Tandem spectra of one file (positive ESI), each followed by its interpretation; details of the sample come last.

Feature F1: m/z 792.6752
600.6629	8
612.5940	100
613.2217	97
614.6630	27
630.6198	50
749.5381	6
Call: The ion is C48H90NO7+. A better scan would help confirm this. tR 23.7 min.

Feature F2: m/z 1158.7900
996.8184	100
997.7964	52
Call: Ion formula probably C60H113NNaO18+. Another ion of the same compound would help confirm this. tR 23.9 min.

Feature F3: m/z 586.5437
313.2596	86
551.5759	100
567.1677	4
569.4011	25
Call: The ion is C35H72NO5+. A better scan would help confirm this. Much of the strong signal is not assigned to this ion. tR 23.4 min.

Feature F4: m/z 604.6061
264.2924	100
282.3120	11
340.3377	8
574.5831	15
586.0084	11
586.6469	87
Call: Ion formula probably C40H78NO2+. A better scan would help confirm this. Much of the strong signal is not assigned to this ion. tR 23.7 min.

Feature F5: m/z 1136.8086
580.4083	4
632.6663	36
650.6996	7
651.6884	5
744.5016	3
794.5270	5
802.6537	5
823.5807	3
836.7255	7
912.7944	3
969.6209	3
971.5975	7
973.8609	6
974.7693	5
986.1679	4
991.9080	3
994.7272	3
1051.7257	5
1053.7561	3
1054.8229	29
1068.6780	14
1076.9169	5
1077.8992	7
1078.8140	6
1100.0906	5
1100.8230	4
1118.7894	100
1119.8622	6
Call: Ion formula probably C60H114NO18+. tR 23.9 min.

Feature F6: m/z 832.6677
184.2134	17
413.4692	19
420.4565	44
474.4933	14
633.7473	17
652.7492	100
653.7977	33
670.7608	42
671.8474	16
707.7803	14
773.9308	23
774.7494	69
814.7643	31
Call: Ion formula probably C48H91NNaO8+. Another ion of the same compound would help confirm this. tR 23.6 min.

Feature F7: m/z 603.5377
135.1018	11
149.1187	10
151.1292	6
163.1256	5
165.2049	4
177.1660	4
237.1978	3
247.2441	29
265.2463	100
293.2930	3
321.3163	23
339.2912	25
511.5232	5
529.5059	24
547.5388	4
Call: Ion formula probably C39H71O4+. Much of the strong signal is not assigned to this ion. tR 23.5 min.

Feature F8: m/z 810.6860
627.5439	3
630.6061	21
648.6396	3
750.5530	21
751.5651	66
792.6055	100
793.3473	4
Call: Ion formula probably C48H92NO8+. A better scan would help confirm this. Much of the strong signal is not assigned to this ion. tR 23.7 min.

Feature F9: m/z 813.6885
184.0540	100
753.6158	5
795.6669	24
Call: Likely formula C47H93N2O6P ([M+H]+, ion C47H94N2O6P+). Class: Sphingolipids. A better scan would help confirm this. tR 23.7 min.

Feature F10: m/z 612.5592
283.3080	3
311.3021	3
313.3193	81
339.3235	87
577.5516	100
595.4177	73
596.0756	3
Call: Ion formula probably C37H74NO5+. Much of the strong signal is not assigned to this ion. tR 23.4 min.

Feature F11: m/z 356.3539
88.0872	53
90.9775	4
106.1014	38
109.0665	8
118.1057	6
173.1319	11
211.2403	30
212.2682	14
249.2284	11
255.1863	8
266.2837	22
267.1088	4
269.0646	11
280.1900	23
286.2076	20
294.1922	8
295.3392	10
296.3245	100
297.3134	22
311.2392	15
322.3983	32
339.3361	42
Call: The ion is C22H46NO2+. tR 23.9 min.

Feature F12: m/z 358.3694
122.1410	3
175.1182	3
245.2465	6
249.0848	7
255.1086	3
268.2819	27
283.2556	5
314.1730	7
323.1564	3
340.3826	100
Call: Ion formula probably C22H48NO2+. tR 23.8 min.

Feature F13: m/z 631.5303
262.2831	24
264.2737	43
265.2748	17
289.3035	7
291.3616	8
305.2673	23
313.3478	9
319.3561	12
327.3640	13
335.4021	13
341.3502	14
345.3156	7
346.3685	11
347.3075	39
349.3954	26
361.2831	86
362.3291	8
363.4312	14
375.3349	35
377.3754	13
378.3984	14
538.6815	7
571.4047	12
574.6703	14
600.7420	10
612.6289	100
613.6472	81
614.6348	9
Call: Ion formula probably C38H72NaO5+. Another ion of the same compound would help confirm this. tR 24.0 min.

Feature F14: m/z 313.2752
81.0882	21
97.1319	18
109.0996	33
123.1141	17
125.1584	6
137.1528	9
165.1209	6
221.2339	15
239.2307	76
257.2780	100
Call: The ion is C19H37O3+. A better scan would help confirm this. Much of the strong signal is not assigned to this ion. tR 23.4 min.

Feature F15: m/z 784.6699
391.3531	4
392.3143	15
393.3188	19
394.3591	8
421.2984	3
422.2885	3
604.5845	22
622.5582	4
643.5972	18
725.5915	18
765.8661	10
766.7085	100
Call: Ion formula probably C46H90NO8+. Much of the strong signal is not assigned to this ion. tR 23.7 min.

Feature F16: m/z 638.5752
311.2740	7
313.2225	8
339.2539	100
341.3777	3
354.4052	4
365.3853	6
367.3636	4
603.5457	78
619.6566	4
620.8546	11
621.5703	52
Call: The ion is C39H76NO5+. A better scan would help confirm this. tR 23.7 min.

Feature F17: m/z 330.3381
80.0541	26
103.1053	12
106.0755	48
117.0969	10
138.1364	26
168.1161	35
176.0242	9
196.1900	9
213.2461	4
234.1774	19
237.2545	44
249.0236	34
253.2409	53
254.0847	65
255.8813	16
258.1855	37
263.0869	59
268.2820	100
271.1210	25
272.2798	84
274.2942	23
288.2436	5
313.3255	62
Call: Ion formula probably C20H44NO2+. Much of the strong signal is not assigned to this ion. tR 24.0 min.

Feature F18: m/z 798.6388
146.9827	71	C2H5NaO4P+
593.5903	63	C39H77O3+
615.5723	20	C39H76NaO3+
739.5656	100	C41H81NaO7P+ (loss of C3H9N)
798.6474	12	C44H90NNaO7P+ (precursor)
Call: Likely the lipid PC O-36:0 (C44H90NO7P, [M+Na]+). tR 24.1 min.

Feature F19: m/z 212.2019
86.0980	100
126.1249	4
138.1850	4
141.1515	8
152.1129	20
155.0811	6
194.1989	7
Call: Ion formula probably C13H26NO+. A better scan would help confirm this. Much of the strong signal is not assigned to this ion. tR 24.0 min.

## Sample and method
Organism: Homo sapiens
MS platform: LTQ Orbitrap Velos
Treatment: viral protein orf10 plasmid
Strain: HEK293T
Time: 48 h
Material: cells
Study: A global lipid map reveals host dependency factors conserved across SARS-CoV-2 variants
